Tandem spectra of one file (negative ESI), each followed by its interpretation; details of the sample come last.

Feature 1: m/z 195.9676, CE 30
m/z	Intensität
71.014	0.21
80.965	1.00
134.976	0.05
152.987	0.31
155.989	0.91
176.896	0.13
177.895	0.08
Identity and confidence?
Likely multiply charged ion. Another ion of the same compound would help confirm this. Confidence 0.90. The spectrum may be mixed. Eluted at 0.6 min.

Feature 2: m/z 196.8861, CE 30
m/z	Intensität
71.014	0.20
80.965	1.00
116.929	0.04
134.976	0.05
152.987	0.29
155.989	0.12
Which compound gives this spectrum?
Likely inorganic or metal-containing ion. Confidence 0.65. The spectrum may be mixed. Eluted at 0.7 min.

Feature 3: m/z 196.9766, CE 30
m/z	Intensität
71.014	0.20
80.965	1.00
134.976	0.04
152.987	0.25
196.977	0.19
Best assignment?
Likely inorganic or metal-containing ion. Confidence 0.80. Eluted at 0.6 min.

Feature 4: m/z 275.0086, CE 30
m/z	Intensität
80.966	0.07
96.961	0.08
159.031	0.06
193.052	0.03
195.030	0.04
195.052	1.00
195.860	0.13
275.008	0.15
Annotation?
Best ion formula, uncertain: C6H11O10S-. Confidence 0.63. Eluted at 0.7 min.
Candidates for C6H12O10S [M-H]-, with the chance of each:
0.42 2,3,4,5-tetrahydroxy-6-sulfooxyhexanoic acid, O=C(O)C(O)C(O)C(O)C(O)COS(=O)(=O)O
0.58 not listed
Peak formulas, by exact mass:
m/z 80.966 HO3S- (C6H10O7 lost)
m/z 96.961 HO4S- (C6H10O6 lost)
m/z 195.052 C6H11O7- (SO3 lost)
m/z 275.008 precursor

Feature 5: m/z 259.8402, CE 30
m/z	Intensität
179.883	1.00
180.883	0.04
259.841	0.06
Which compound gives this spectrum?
Likely inorganic or metal-containing ion. Confidence 0.65. Eluted at 0.7 min.

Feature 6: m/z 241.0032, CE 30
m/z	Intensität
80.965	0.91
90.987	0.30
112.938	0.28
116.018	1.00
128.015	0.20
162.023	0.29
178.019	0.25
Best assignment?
Composition C6H9O8S-; not identified further. Another ion of the same compound would help confirm this. Eluted at 0.7 min.

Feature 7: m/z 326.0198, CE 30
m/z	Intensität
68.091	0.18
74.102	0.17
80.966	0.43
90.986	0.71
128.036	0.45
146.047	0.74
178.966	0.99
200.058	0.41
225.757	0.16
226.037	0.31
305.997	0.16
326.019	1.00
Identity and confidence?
Candidate ion formulas, none certain: C9H12NO10S- (score 0.59, explains 76%). Top candidate: [M-H]- of C9H13NO10S. If C9H12NO10S-: fragment formulas: 226.037 C9H8NO6-, 200.058 C8H10NO5-, 178.966 C4H3O6S-, 146.047 C5H8NO4-, 128.036 C5H6NO3-, 90.986 C2H3O2S-, 80.966 HO3S-. Eluted at 0.6 min.

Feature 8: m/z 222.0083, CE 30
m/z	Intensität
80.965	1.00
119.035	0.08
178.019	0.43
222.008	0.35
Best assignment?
Likely formula C6H9NO6S ([M-H]-, ion C6H8NO6S-). Confidence 0.83. Eluted at 0.7 min.
Candidates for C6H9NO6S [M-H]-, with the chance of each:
0.07 3-(sulfomethylcarbamoyl)but-3-enoic acid, C=C(CC(=O)O)C(=O)NCS(=O)(=O)O
0.04 5-oxo-1-(sulfomethyl)pyrrolidine-3-carboxylic acid, O=C(O)C1CC(=O)N(CS(=O)(=O)O)C1
0.89 not listed
Peak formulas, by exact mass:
m/z 80.965 HO3S- (C6H7NO3 lost)
m/z 119.035 C4H7O4- (C2HNO2S lost)
m/z 178.019 C5H8NO4S- (CO2 lost)
m/z 222.008 precursor

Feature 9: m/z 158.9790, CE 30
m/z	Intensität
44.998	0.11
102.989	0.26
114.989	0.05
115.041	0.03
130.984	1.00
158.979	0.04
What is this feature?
Probably not a sample metabolite as such: magnesium adduct ion, MgC3H3O6-. Confidence 0.86. Eluted at 0.5 min.

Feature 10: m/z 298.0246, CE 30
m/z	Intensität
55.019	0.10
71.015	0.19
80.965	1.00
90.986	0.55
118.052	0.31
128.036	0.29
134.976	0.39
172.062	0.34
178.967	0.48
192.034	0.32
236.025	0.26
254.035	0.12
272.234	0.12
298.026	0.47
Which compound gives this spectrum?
Best ion formula, uncertain: C8H12NO9S-. Confidence 0.81. Eluted at 0.6 min.
Peak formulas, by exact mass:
m/z 55.019 C3H3O-
m/z 71.015 C3H3O2-
m/z 80.965 HO3S-
m/z 90.986 C2H3O2S-
m/z 118.052 C4H8NO3- (C4H4O6S lost)
m/z 128.036 C5H6NO3- (C3H6O6S lost)
m/z 134.976 C3H3O4S- (C5H9NO5 lost)
m/z 172.062 C7H10NO4- (CH2O5S lost)
m/z 178.967 C4H3O6S- (C4H9NO3 lost)
m/z 192.034 C6H10NO4S- (C2H2O5 lost)
m/z 236.025 C7H10NO6S- (CH2O3 lost)
m/z 254.035 C7H12NO7S- (CO2 lost)
m/z 298.026 precursor

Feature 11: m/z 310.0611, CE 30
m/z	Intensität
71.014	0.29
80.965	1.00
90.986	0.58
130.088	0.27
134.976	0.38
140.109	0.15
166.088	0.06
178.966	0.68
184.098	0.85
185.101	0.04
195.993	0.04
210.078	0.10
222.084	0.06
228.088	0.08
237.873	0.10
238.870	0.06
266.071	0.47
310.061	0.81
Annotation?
Best ion formula, uncertain: C10H16NO8S-. Confidence 0.86. Eluted at 0.6 min.
Candidates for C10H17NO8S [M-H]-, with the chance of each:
0.12 COC(=O)C(NC(C)=O)C(C)OC(=O)CCS(=O)(=O)O
0.88 not listed
Peak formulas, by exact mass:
m/z 71.014 C3H3O2-
m/z 80.965 HO3S-
m/z 90.986 C2H3O2S-
m/z 130.088 C6H12NO2- (C4H4O6S lost)
m/z 134.976 C3H3O4S- (C7H13NO4 lost)
m/z 140.109 C8H14NO- (C2H2O7S lost)
m/z 166.088 C9H12NO2- (CH4O6S lost)
m/z 178.966 C4H3O6S- (C6H13NO2 lost)
m/z 184.098 C9H14NO3- (CH2O5S lost)
m/z 195.993 C4H6NO6S- (C6H10O2 lost)
m/z 210.078 C10H12NO4- (H4O4S lost)
m/z 228.088 C10H14NO5- (H2O3S lost)
m/z 266.071 C9H16NO6S- (CO2 lost)
m/z 310.061 precursor

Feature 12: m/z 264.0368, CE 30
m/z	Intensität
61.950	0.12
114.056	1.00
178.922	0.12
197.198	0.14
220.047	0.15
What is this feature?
Candidate ion formulas, none certain: C8H10NO9- (score 0.61, explains 56%). Top candidate: [M-H]- of C8H11NO9. If C8H10NO9-: peaks explained: 220.047 C7H10NO7-, 114.056 C5H8NO2-. Neutral losses: CO2 to 220.047. Eluted at 0.7 min.

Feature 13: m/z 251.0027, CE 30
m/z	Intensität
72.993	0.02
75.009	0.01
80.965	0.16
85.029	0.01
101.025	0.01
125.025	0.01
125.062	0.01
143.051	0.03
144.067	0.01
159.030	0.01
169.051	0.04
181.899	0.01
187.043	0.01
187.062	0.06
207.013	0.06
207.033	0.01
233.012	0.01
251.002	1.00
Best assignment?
Likely formula C11H8O5S ([M-H]-, ion C11H7O5S-). Confidence 0.81. Eluted at 0.7 min.
Candidates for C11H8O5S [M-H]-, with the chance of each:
0.10 4-sulfonaphthalene-2-carboxylic acid, O=C(O)c1cc(S(=O)(=O)O)c2ccccc2c1 (in silico)
0.04 2-sulfonaphthalene-1-carboxylic acid, O=C(O)c1c(S(=O)(=O)O)ccc2ccccc12
0.03 3-sulfonaphthalene-1-carboxylic acid, O=C(O)c1cc(S(=O)(=O)O)cc2ccccc12 (in silico)
0.83 not listed
Peak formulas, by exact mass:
m/z 72.993 C2HO3- (C9H6O2S lost)
m/z 80.965 HO3S- (C11H6O2 lost)
m/z 143.051 C10H7O- (CO4S lost)
m/z 207.013 C10H7O3S- (CO2 lost)
m/z 251.002 precursor

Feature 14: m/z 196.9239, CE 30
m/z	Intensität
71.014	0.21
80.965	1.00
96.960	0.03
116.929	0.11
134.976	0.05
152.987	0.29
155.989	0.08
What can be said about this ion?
Likely inorganic or metal-containing ion. Confidence 0.65. The spectrum may be mixed. Eluted at 0.7 min.

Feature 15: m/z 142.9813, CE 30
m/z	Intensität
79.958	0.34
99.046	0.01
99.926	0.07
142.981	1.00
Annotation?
Likely formula C5H4O3S ([M-H]-, ion C5H3O3S-). Confidence 0.81. Eluted at 0.7 min.

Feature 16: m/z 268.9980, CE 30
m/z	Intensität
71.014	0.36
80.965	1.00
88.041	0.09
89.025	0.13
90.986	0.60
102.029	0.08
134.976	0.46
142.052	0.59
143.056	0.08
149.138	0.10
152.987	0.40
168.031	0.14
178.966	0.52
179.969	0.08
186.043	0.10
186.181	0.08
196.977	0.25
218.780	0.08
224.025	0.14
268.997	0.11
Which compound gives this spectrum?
Best ion formula, uncertain: C7H9O9S-. Confidence 0.81. Eluted at 0.6 min.
Peak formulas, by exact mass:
m/z 71.014 C3H3O2- (C4H6O7S lost)
m/z 80.965 HO3S- (C7H8O6 lost)
m/z 89.025 C3H5O3- (C4H4O6S lost)
m/z 90.986 C2H3O2S- (C5H6O7 lost)
m/z 134.976 C3H3O4S- (C4H6O5 lost)
m/z 152.987 C3H5O5S- (C4H4O4 lost)
m/z 178.966 C4H3O6S- (C3H6O3 lost)
m/z 196.977 C4H5O7S- (C3H4O2 lost)
m/z 268.997 precursor

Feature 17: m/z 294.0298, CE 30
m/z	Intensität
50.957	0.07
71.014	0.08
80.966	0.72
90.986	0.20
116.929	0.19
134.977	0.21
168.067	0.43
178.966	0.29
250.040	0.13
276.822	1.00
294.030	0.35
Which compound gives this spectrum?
Best ion formula, uncertain: C9H12NO8S-. Confidence 0.73. Eluted at 0.6 min.
Candidates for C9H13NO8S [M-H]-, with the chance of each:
0.12 4-oxo-4-[1-(prop-2-enoylamino)ethoxy]-3-sulfobutanoic acid, C=CC(=O)NC(C)OC(=O)C(CC(=O)O)S(=O)(=O)O
0.07 O=C(O)C1CCCN1C(=O)CC(C(=O)O)S(=O)(=O)O (in silico)
0.05 4-oxo-4-[2-(prop-2-enoylamino)ethoxy]-3-sulfobutanoic acid, C=CC(=O)NCCOC(=O)C(CC(=O)O)S(=O)(=O)O
0.76 not listed
Peak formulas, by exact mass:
m/z 71.014 C3H3O2-
m/z 80.966 HO3S-
m/z 90.986 C2H3O2S-
m/z 134.977 C3H3O4S- (C6H9NO4 lost)
m/z 168.067 C8H10NO3- (CH2O5S lost)
m/z 178.966 C4H3O6S- (C5H9NO2 lost)
m/z 250.040 C8H12NO6S- (CO2 lost)
m/z 294.030 precursor

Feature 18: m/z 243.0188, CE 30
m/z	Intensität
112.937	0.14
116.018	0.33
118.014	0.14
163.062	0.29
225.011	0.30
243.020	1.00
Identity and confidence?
Best ion formula, uncertain: C6H11O8S-. Another ion of the same compound would help confirm this. Eluted at 0.7 min.

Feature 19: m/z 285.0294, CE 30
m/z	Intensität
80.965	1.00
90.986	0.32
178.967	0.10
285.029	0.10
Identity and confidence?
Best ion formula, uncertain: C8H13O9S-. Another ion of the same compound would help confirm this. Confidence 0.89. Eluted at 0.7 min.
Peak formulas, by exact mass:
m/z 80.965 HO3S-
m/z 90.986 C2H3O2S- (C6H10O7 lost)
m/z 178.967 C4H3O6S- (C4H10O3 lost)
m/z 285.029 precursor

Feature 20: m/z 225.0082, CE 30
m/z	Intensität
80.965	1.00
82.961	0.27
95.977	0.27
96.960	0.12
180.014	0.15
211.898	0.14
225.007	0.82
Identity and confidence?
Composition C6H9O7S-; not identified further. A better scan would help confirm this. Confidence 0.93. The spectrum may be mixed. Eluted at 0.7 min.
Peak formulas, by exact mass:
m/z 80.965 HO3S- (C6H8O4 lost)
m/z 96.960 HO4S- (C6H8O3 lost)
m/z 225.007 precursor

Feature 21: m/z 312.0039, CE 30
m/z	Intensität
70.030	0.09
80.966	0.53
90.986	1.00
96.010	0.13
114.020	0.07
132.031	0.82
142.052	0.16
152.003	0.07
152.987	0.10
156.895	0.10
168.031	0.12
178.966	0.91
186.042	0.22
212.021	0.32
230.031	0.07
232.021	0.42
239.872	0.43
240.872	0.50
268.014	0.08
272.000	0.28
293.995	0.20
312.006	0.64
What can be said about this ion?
Candidate ion formulas, none certain: C8H10NO10S- (score 0.51, explains 73%). Top candidate: [M-H]- of C8H11NO10S. If C8H10NO10S-: fragments: 293.995 C8H8NO9S-, 268.014 C7H10NO8S-, 230.031 C8H8NO7-, 212.021 C8H6NO6-, 186.042 C7H8NO5-, 178.966 C4H3O6S-, 168.031 C7H6NO4-, 152.987 C3H5O5S-, 152.003 C3H6NO4S-, 142.052 C6H8NO3-, 132.031 C4H6NO4-, 114.020 C4H4NO3-, 96.010 C4H2NO2-, 90.986 C2H3O2S-, 80.966 HO3S-, 70.030 C3H4NO-. Neutral losses: H2O to 293.995. Eluted at 0.6 min.

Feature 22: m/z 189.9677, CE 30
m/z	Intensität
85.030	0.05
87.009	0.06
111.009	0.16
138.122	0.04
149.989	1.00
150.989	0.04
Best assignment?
No annotation. Eluted at 0.6 min.

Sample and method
Acquired on: Thermo Orbitrap Exploris 120
Sample: material: sterilized milk culture; method: negative ion mode; strain: isolate FR1; treatment: thermophilic isolate inoculated, 55 C for 48 hours; group: thermophile; chromatography: Reversed phase; ACQUITY UPLC HSS T3 (150 x 2.1mm,1.8um)
Project: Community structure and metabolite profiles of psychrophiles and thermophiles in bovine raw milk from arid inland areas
